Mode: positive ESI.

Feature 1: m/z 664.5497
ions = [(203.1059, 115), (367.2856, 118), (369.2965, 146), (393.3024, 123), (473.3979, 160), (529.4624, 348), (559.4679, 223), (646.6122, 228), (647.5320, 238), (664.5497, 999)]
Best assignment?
Best ion formula, uncertain: C40H74NO6+. Retention 8.0 min.
Peak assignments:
- 203.1059 = C13H15O2+
- 367.2856 = C22H39O4+
- 393.3024 = C24H41O4+
- 473.3979 = C31H53O3+
- 529.4624 = C35H61O3+
- 664.5497 = C40H74NO6+ precursor

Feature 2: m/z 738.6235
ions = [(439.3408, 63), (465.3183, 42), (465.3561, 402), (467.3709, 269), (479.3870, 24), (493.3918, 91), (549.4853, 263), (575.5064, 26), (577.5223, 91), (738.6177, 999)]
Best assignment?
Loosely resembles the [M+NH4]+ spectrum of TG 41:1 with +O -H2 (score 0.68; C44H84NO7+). Retention 8.1 min.

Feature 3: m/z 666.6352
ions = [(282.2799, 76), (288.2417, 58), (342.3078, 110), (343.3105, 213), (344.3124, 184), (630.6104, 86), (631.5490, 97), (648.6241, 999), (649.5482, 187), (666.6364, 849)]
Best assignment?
Composition C42H84NO4+; not identified further. Retention 8.1 min.

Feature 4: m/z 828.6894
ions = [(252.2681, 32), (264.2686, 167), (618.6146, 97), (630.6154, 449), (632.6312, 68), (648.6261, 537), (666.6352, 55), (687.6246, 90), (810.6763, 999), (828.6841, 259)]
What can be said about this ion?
Composition C48H94NO9+; not identified further. Class: Sphingolipids. Retention 8.3 min.
Peak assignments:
- 264.2686 = C18H34N+
- 630.6154 = C42H80NO2+
- 632.6312 = C42H82NO2+
- 648.6261 = C42H82NO3+

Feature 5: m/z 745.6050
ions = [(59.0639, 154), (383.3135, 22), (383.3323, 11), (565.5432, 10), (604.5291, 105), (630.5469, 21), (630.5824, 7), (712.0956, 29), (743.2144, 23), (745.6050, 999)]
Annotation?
Best ion formula, uncertain: C45H81N2O6+. This ion alone may not settle the call. Retention 8.4 min.

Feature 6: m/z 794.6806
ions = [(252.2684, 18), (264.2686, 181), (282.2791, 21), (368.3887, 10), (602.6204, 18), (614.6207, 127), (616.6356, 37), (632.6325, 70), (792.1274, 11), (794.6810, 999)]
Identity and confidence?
Precursor loses C6H10O5 to 632.6325, C6H12O6 to 614.6207. Retention 8.4 min.

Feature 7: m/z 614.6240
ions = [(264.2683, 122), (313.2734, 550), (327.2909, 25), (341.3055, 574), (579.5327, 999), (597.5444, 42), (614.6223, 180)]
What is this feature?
Best ion formula, uncertain: C42H80NO+. This ion alone may not settle the call. Much of the strong signal is not assigned to this ion. Retention 8.4 min.

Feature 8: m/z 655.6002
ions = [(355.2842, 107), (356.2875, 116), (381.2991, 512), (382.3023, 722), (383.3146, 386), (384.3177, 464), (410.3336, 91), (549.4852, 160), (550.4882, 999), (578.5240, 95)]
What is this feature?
Best ion formula, uncertain: C39H79N2O5+. This scan alone may not settle the call. Much of the strong signal is not assigned to this ion. Retention 8.5 min.

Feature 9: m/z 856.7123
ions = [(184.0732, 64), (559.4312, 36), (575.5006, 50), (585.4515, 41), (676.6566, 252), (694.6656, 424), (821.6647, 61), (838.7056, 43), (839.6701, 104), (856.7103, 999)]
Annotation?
Precursor loses H2O to 838.7056, C6H10O5 to 694.6656, C6H12O6 to 676.6566. Retention 8.6 min.

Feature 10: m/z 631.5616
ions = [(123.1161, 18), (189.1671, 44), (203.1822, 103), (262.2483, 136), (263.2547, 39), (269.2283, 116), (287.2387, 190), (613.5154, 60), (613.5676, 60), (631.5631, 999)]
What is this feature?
Best ion formula, uncertain: C41H75O4+. This scan alone may not settle the call. Retention 8.6 min.

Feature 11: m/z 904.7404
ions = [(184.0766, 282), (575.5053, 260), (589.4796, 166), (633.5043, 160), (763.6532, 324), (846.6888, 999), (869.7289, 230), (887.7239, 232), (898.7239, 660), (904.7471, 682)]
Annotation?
Precursor loses NH3 to 887.7239. Retention 8.7 min.

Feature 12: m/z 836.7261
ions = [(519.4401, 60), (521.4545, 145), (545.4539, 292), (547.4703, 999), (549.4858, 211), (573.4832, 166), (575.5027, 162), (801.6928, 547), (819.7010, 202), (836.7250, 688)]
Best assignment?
Precursor loses NH3 to 819.7010, H2O + NH3 to 801.6928. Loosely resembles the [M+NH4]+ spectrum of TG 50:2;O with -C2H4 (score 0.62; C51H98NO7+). Retention 8.9 min.

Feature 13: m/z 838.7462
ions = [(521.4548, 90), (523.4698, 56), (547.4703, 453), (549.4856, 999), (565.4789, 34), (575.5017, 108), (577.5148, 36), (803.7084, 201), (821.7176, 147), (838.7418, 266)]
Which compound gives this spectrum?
Ion C51H100NO7+, likely [M+NH4]+ of C51H96O7; structure open. Class: Glycerolipids. Retention 9.1 min.
Peak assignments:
- 521.4548 = C33H61O4+
- 523.4698 = C33H63O4+
- 549.4856 = C35H65O4+
- 803.7084 = C51H95O6+ (H2O + NH3 lost)
- 838.7418 = C51H100NO7+ precursor

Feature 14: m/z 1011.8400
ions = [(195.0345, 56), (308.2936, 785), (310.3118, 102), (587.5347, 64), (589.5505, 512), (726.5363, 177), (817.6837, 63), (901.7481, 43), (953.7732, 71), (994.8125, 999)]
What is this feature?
Ion C59H116N2O8P+, likely [M+NH4]+ of C59H112NO8P; structure open. Retention 9.1 min.
Chance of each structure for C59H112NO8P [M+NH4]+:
- 27% CCCCCC=CCC=CCCCCCCCC(=O)OC(COCCCCCCCCCCCCCCCCCC)COP(=O)(O)OCCNC(=O)CCCCCCCC=CCCCCCCCC
- 73% none of these
Peak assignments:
- 308.2936 = C20H38NO+
- 310.3118 = C20H40NO+
- 726.5363 = C40H75N2O7P+•
- 817.6837 = C46H94N2O7P+
- 901.7481 = C56H102O6P+
- 953.7732 = C55H106N2O8P+ (C4H10 lost)

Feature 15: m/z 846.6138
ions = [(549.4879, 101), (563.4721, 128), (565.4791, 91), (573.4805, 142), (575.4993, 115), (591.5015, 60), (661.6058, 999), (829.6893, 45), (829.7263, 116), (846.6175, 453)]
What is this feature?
Ion C46H89NO10P+, likely [M+H]+ of C46H88NO10P; structure open. Class: Glycerophospholipids. Retention 9.2 min.
Peak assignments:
- 549.4879 = C35H65O4+
- 563.4721 = C35H63O5+
- 565.4791 = C35H66O3P+
- 573.4805 = C36H63NO4+•
- 591.5015 = C37H67O5+
- 846.6175 = C46H89NO10P+ precursor

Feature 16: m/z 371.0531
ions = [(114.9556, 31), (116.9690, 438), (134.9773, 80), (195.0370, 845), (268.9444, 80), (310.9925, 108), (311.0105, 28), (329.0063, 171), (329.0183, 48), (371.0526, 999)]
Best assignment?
Reads as metal adduct ion. Retention 9.3 min.

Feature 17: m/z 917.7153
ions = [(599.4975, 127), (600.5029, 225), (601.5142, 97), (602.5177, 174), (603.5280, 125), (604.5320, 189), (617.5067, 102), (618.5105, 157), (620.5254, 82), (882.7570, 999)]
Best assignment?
Composition C57H98NaO7+; not identified further. This ion alone may not settle the call. Retention 9.4 min.

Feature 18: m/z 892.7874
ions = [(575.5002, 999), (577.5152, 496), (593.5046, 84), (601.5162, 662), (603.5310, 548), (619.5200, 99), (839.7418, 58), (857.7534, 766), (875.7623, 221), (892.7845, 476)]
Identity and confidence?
Ion C55H106NO7+, likely [M+NH4]+ of C55H102O7; structure open. Retention 9.4 min.

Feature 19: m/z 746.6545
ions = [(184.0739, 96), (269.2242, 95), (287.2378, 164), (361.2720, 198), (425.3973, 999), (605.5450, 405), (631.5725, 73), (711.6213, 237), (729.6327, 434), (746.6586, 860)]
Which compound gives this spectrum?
Precursor loses NH3 to 729.6327, H2O + NH3 to 711.6213. Retention 9.5 min.

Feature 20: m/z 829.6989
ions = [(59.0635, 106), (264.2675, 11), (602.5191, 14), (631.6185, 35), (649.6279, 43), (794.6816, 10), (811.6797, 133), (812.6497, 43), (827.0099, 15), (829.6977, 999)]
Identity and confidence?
Composition C51H93N2O6+; not identified further. This ion alone may not settle the call. Retention 9.5 min.

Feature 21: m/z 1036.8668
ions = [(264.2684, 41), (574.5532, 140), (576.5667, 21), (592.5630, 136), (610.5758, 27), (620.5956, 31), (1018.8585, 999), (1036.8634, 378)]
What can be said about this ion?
Ion C62H118NO10+, likely [M+H]+ of C62H117NO10; structure open. Retention 9.5 min.

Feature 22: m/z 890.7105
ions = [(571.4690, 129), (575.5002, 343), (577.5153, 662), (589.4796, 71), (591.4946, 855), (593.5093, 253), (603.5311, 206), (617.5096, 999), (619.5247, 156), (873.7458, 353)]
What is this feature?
Best ion formula, uncertain: C57H94NO6+. What was isolated is the M+2 isotope of that ion. Retention 9.6 min.

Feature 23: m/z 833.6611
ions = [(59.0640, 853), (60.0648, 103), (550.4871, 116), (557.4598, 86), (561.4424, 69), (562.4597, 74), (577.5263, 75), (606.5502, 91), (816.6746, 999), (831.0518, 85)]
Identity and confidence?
Composition C52H90NaO6+; not identified further. This ion alone may not settle the call. Retention 9.7 min.

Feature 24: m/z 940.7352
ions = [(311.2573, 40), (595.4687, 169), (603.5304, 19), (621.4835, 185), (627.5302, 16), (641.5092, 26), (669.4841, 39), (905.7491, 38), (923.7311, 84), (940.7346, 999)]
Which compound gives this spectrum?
Composition C61H98NO6+; not identified further. This scan alone may not settle the call. Retention 9.7 min.

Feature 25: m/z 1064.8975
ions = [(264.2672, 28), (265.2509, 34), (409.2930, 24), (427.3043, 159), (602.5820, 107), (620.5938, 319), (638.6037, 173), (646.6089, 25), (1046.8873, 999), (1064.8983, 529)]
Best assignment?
Best ion formula, uncertain: C64H120NO10+. What was isolated is the M+2 isotope of that ion. Retention 9.7 min.

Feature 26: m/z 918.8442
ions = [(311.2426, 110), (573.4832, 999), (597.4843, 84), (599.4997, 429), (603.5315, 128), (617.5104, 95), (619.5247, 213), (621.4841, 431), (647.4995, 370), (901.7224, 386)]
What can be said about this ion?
Best ion formula, uncertain: C58H112NO6+. Much of the strong signal is not assigned to this ion. Retention 9.9 min.

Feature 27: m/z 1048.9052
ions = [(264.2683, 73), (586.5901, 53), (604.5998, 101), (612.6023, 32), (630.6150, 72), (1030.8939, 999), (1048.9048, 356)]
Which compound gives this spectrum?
Best ion formula, uncertain: C64H122NO9+. Retention 9.9 min.

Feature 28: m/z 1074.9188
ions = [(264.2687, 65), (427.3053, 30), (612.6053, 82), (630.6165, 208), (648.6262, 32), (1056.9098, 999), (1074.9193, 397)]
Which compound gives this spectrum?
Ion C66H124NO9+, likely [M+H]+ of C66H123NO9; structure open. Retention 9.9 min.

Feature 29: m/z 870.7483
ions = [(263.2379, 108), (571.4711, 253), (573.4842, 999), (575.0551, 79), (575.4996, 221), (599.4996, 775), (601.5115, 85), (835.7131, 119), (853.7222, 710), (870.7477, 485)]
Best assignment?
Composition C55H100NO6+; not identified further. Retention 10.0 min.

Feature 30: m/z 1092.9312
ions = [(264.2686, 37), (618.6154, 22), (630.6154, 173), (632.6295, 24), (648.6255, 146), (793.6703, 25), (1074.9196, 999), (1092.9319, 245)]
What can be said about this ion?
Composition C66H126NO10+; not identified further. Retention 10.1 min.

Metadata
Sample origin: Mus musculus
Health: control
Material: Sciatic Nerve
Method: positive ion mode
Genotype: db/m control
Study: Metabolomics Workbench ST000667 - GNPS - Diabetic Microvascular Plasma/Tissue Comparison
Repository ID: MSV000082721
